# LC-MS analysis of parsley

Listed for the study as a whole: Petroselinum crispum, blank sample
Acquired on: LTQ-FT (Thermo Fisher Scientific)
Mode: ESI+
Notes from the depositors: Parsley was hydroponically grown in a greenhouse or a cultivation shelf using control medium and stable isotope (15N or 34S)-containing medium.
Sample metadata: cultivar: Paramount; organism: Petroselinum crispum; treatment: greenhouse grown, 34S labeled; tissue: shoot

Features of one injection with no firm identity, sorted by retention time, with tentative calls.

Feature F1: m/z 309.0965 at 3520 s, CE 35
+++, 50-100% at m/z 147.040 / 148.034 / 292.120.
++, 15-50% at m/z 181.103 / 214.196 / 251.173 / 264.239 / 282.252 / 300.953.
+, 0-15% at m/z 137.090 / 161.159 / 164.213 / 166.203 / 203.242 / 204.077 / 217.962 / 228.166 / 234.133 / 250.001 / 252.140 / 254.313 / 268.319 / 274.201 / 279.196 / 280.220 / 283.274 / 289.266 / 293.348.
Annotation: Ion formula probably C15H17O7+. A better scan would help confirm this. Some main peaks are unassigned, so the spectrum may be mixed.

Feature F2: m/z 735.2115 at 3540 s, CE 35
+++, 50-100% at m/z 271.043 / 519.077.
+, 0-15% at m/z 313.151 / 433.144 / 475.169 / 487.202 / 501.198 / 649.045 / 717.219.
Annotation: Formula candidates: C28H40N4O17P+, score 0.18.

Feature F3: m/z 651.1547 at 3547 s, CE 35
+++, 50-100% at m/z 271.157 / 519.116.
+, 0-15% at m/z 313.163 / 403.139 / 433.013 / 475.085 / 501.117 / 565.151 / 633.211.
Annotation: Composition C29H31O17+; not identified further. A better scan would help confirm this.

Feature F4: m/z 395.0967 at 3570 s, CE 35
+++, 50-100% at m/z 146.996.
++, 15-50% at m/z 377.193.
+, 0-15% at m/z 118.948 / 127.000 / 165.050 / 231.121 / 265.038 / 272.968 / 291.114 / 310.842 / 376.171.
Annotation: Composition C18H19O10+; not identified further. A better scan would help confirm this. Some main peaks are unassigned, so the spectrum may be mixed.

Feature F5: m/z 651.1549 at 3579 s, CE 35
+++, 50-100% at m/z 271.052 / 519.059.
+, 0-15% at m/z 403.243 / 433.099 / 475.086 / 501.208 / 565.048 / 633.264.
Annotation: Composition C29H31O17+; not identified further. A better scan would help confirm this.

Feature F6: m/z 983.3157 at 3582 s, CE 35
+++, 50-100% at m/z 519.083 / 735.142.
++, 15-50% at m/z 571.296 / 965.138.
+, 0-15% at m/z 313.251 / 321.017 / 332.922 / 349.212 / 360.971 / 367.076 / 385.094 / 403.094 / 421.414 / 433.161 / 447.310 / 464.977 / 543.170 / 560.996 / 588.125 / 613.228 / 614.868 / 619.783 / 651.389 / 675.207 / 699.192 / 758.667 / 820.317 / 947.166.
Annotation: Ion formula probably C46H56NaO22+.
Fragment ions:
313.251: C20H34NaO+
385.094: C11H22NaO13+
403.094: C25H16NaO4+
433.161: C24H26NaO6+
560.996: C17H14NaO20+
735.142: C32H31O20+

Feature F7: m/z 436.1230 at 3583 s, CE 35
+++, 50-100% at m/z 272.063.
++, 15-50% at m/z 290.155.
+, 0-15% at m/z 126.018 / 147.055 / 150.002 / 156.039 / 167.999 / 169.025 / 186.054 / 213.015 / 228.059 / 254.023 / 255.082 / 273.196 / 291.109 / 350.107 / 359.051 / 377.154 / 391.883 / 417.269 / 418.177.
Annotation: Ion formula probably C20H22NO10+. Another ion of the same compound would help confirm this.

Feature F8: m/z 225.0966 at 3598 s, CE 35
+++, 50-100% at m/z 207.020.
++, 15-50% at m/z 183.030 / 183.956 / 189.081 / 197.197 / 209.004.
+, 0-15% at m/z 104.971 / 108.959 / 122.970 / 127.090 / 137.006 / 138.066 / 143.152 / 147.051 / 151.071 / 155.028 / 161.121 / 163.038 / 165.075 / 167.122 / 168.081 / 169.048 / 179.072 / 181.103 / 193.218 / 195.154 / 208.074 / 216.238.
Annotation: Losses from the precursor: C2H4O2 to 165.075.

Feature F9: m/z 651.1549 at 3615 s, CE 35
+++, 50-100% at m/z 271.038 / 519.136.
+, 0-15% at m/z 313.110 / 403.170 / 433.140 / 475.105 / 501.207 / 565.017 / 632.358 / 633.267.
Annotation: Composition C29H31O17+; not identified further. A better scan would help confirm this.

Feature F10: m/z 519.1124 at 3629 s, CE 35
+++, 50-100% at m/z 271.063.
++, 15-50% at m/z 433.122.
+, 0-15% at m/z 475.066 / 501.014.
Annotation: Composition C24H23O13+; not identified further. A better scan would help confirm this. Some main peaks are unassigned, so the spectrum may be mixed.

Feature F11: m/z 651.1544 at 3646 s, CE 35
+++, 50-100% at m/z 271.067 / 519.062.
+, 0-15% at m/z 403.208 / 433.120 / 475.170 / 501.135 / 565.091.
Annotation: Composition C29H31O17+; not identified further. A better scan would help confirm this.
Fragment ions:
271.067: C8H15O10+
519.062: C19H19O17+

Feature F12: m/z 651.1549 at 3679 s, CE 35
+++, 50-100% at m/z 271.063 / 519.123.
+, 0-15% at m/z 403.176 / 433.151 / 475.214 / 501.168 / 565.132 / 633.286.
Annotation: Composition C29H31O17+; not identified further. A better scan would help confirm this. Some main peaks are unassigned, so the spectrum may be mixed.

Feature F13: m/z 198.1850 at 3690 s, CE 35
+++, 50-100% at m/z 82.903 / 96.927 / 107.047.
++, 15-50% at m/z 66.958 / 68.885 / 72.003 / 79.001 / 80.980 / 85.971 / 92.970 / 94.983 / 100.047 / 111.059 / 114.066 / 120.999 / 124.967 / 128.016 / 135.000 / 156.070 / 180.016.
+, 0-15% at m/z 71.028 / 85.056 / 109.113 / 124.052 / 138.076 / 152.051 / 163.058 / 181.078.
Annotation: Ion formula probably C12H24NO+. Some main peaks are unassigned, so the spectrum may be mixed.

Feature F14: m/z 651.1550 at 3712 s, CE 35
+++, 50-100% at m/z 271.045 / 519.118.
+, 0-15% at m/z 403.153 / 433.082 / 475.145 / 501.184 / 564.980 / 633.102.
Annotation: Composition C29H31O17+; not identified further. A better scan would help confirm this.
Fragment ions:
271.045: C11H11O8+
433.082: C13H21O16+

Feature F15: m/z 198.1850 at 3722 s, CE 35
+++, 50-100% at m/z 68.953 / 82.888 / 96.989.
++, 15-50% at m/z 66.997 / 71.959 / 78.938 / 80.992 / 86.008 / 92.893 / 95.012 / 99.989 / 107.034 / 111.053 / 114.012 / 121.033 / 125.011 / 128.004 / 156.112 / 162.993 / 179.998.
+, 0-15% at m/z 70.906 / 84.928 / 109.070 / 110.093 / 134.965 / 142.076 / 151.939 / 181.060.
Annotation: Ion formula probably C12H24NO+. Some main peaks are unassigned, so the spectrum may be mixed. The spectrum may be mixed.
